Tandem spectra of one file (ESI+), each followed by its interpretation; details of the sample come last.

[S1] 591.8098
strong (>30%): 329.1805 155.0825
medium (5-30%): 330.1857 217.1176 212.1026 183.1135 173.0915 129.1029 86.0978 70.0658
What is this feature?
Small ions: 129.1029 C6H13N2O+, 70.0658 C4H8N+. Often a marker: 70.0658 (proline immonium); isomers are possible. Observed at 240 s.

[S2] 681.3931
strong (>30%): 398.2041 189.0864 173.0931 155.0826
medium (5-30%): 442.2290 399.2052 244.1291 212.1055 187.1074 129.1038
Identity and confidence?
No annotation. Observed at 218 s.

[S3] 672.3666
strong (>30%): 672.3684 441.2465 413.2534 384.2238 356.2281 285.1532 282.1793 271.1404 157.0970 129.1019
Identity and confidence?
Unassigned. Observed at 211 s.

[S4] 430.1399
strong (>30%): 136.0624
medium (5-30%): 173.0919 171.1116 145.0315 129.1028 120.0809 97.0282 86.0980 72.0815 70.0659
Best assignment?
Small ions: 173.0919 C7H13N2O3+, 136.0624 C5H6N5+, 129.1028 C6H13N2O+, 120.0809 C8H10N+, 72.0815 C4H10N+. Often a marker: 136.0624 (protonated adenine); isomers are possible. Observed at 188 s.

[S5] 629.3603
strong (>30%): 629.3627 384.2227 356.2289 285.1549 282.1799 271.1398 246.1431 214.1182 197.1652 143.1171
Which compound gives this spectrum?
No confident match or formula. Observed at 232 s.

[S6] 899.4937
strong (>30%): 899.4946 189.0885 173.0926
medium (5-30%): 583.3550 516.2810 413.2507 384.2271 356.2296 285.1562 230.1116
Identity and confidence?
Small ions: 173.0926 C7H13N2O3+. Observed at 233 s.

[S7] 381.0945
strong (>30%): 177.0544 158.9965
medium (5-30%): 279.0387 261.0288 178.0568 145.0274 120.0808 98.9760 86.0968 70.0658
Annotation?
Small ions: 120.0808 C8H10N+, 86.0968 C5H12N+, 70.0658 C4H8N+. Observed at 207 s.

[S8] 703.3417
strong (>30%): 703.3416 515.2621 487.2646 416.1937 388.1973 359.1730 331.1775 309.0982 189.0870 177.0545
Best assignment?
No annotation. Observed at 206 s.

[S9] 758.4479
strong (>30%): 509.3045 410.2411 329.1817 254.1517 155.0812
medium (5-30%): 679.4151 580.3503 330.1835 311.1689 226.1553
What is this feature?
Unknown. Observed at 263 s.

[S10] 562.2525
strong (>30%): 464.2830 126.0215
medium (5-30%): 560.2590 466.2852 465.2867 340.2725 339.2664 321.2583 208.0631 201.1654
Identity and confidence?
Ion C26H44NO8S2+, likely [M+H-H2O]+ of C26H45NO9S2; structure open. Likely class: Steroids and steroid derivatives. (p = 0.90). Observed at 271 s.
Candidates for C26H45NO9S2 [M+H-H2O]+, with the chance of each: Taurochenodeoxycholic acid 3-sulfate, CC(CCC(=O)NCCS(=O)(=O)O)C1CCC2C3C(O)CC4CC(OS(=O)(=O)O)CCC4(C)C3CCC12C, p=30%; Taurochenodeoxycholic acid 7-sulfate, CC(CCC(=O)NCCS(=O)(=O)O)C1CCC2C3C(OS(=O)(=O)O)CC4CC(O)CCC4(C)C3CCC12C, p=4%; other, p=66%

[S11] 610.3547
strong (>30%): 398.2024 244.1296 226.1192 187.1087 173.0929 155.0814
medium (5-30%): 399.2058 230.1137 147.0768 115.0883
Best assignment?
Small ions: 173.0929 C7H13N2O3+, 147.0768 C5H11N2O3+. Observed at 202 s.

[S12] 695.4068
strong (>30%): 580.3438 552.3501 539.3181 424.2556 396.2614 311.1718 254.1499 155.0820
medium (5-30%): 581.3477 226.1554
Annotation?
Tentative composition C32H55N8O9+. (p = 0.51). Observed at 235 s.

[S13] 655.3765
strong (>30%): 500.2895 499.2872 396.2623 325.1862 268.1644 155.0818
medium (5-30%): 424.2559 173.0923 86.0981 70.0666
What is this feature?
Small ions: 173.0923 C7H13N2O3+, 155.0818 C7H11N2O2+. Observed at 227 s.

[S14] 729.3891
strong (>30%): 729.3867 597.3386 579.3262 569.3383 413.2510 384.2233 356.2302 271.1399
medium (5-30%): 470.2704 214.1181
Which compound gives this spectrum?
Not annotated. Observed at 208 s.

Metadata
Organism: Acinonyx jubatus
Mass spectrometer: maXis
Preparation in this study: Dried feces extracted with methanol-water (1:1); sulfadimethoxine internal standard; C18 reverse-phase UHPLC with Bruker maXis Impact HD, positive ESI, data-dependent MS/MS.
Time: Day 11
Health: unhealthy
Method: C18 positive ESI maXis
Material: feces
Dataset: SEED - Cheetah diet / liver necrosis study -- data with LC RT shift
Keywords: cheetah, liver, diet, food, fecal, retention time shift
